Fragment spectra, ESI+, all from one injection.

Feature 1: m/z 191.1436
strong (>30%): 107.049 [C7H7O+ (loss of C6H12)] 128.020 135.081 [C9H11O+ (loss of C4H8)] 149.096 [C10H13O+ (loss of C3H6)]
medium (5-30%): 105.963 110.009 121.065 [C8H9O+ (loss of C5H10)] 133.065 [C9H9O+ (loss of C4H10)] 146.030 191.144 [precursor]
Interpretation: The ion is C13H19O+. This scan alone may not settle the call. (p = 0.98). Retention time: 279 s.

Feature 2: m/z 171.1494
strong (>30%): 72.045 [C3H6NO+ (loss of C6H13N)] 88.953 89.071 [C3H9N2O+ (loss of C6H10)] 100.112 [C6H14N+ (loss of C3H5NO)] 130.967 148.977 149.940 171.149 [precursor]
medium (5-30%): 131.930 142.147
Interpretation: C9H19N2O+; most likely C9H18N2O as [M+H]+. No structure assigned. (p = 0.82). Retention time: 280 s.

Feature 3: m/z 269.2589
strong (>30%): 73.040 [C2H5N2O+ (loss of C14H28)] 269.259 [precursor]
medium (5-30%): 57.070 [C4H9+] 61.040 69.070 [C5H9+] 80.948 82.945 83.086 [C6H11+ (loss of C10H22N2O)] 97.101 [C7H13+ (loss of C9H20N2O)] 226.253 [C15H32N+ (loss of HNCO)]
Interpretation: C16H33N2O+; most likely C16H32N2O as [M+H]+. No structure assigned. (p = 0.79). Retention time: 283 s.

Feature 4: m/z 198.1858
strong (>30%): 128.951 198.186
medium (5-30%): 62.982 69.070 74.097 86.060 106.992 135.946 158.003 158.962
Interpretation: The ion is C12H24NO+. This scan alone may not settle the call. Much of the strong signal is not assigned to this ion. Retention time: 287 s.

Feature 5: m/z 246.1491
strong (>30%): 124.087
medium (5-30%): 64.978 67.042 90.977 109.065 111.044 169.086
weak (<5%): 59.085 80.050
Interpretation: Low-mass fragments fit 124.087 C6H10N3+, 111.044 C6H7O2+, 109.065 C7H9O+. No formula scored well. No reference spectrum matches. Retention time: 288 s.

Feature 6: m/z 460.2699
strong (>30%): 119.086 [C9H11+] 135.081 [C9H11O+]
medium (5-30%): 68.965 120.089 200.159
weak (<5%): 147.100 173.205 375.761
Interpretation: Tentative composition C26H38NO6+. This scan alone may not settle the call. (p = 0.70). Retention time: 297 s.

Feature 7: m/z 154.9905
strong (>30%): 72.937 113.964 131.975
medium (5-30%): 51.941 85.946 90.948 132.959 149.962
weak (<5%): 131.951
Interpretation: Likely inorganic or metal-containing ion. (p = 0.80). Retention time: 298 s.

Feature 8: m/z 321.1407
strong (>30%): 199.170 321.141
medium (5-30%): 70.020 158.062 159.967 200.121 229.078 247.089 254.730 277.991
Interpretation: No formula scored well. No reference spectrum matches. Retention time: 299 s.

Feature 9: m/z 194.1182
strong (>30%): 135.044 [C8H7O2+ (loss of C3H9N)] 194.118 [precursor]
medium (5-30%): 58.066 [C3H8N+ (loss of C8H8O2)] 89.060 113.964 131.951 131.975 135.117 [C10H15+ (loss of CHNO2)] 149.060 [C9H9O2+ (loss of C2H7N)] 149.962
Interpretation: Tentative composition C11H16NO2+. (p = 0.62). Retention time: 299 s.
Structure candidates, most likely first: (3-carboxyphenyl)methyl-trimethylazanium, C[N+](C)(C)Cc1cccc(C(=O)O)c1 as [M]+: 0.34; (4-carboxyphenyl)methyl-trimethylazanium, C[N+](C)(C)Cc1ccc(C(=O)O)cc1 as [M]+: 0.12; 1,3-Benzodioxolylbutanamine, CCC(N)Cc1ccc2c(c1)OCO2 as [M+H]+: 0.05; not listed: 0.49

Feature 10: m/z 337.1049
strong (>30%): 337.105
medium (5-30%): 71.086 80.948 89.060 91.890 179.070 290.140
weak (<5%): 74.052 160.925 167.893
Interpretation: Tentative composition C18H18NaO5+. Another ion of the same compound would help confirm this. Retention time: 301 s.

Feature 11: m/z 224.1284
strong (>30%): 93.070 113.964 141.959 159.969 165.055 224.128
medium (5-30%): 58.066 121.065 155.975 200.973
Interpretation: The ion is C12H18NO3+. This scan alone may not settle the call. Much of the strong signal is not assigned to this ion. Retention time: 301 s.

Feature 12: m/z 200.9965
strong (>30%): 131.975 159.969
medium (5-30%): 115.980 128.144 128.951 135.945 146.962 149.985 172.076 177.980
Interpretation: Likely inorganic or metal-containing ion. (p = 0.80). Retention time: 302 s.

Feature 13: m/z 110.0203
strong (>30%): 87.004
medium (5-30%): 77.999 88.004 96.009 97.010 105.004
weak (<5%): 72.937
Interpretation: Likely magnesium adduct ion: MgC2H4N3O+. This scan alone may not settle the call. (p = 0.89). Retention time: 303 s.

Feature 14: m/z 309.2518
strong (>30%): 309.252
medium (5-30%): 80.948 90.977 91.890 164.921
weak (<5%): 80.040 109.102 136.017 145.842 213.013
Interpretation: Tentative composition C16H34N2NaO2+. Another ion of the same compound would help confirm this. Retention time: 304 s.

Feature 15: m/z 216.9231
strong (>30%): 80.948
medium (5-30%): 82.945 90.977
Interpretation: Likely salt cluster ion: C2O2ClF3Na3+. (p = 0.97). Retention time: 305 s.
